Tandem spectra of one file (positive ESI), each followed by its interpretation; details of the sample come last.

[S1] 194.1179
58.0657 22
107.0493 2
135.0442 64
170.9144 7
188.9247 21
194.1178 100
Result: [M]+ of C11H16NO2; a weak lead is (4-carboxyphenyl)methyl-trimethylazanium, C[N+](C)(C)Cc1ccc(C(=O)O)cc1 or something close to it. Estimated probability 0.52. Eluted at 0.0 min.
Peak assignments: 58.0657 C3H8N+; 135.0442 C8H7O2+ (loss of C3H9N); 194.1178 precursor
Candidates for C11H16NO2 [M]+, with the chance of each: (4-carboxyphenyl)methyl-trimethylazanium, C[N+](C)(C)Cc1ccc(C(=O)O)cc1 39%; (3-carboxyphenyl)methyl-trimethylazanium, C[N+](C)(C)Cc1cccc(C(=O)O)c1 3%; something else 58%

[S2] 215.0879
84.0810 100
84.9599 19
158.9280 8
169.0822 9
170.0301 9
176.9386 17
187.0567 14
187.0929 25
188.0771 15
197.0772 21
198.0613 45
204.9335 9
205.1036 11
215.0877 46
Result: Mass differences fit NH3 to 198.0613, H2O to 197.0772, HCN to 188.0771, CO to 187.0929. Eluted at 0.2 min.

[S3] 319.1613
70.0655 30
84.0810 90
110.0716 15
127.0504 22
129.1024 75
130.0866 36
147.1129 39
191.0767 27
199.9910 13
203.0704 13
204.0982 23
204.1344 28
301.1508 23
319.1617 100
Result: [M+H]+ of C12H22N4O6; a weak lead is aspartylglycyllysine, NCCCCC(NC(=O)CNC(=O)C(N)CC(=O)O)C(=O)O or something close to it. Estimated probability 0.55. Eluted at 0.2 min.
Peak assignments: 70.0655 C4H8N+; 84.0810 C5H10N+; 110.0716 C5H8N3+; 127.0504 C5H7N2O2+; 130.0866 C6H12NO2+; 147.1129 C6H15N2O2+; 204.0982 C7H14N3O4+; 204.1344 C8H18N3O3+; 301.1508 C12H21N4O5+ (loss of H2O); 319.1617 precursor
Candidates for C12H22N4O6 [M+H]+, with the chance of each: aspartylglycyllysine, NCCCCC(NC(=O)CNC(=O)C(N)CC(=O)O)C(=O)O 55%; something else 45%

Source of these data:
Sample origin: Mus musculus
MS platform: Q Exactive
Study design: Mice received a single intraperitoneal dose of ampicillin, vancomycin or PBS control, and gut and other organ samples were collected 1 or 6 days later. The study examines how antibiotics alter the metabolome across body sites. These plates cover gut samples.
Material: jejunum
Method: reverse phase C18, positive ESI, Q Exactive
Extract: methanol-water (1:1)
Study: ABX 3D Mouse Plates 1-16
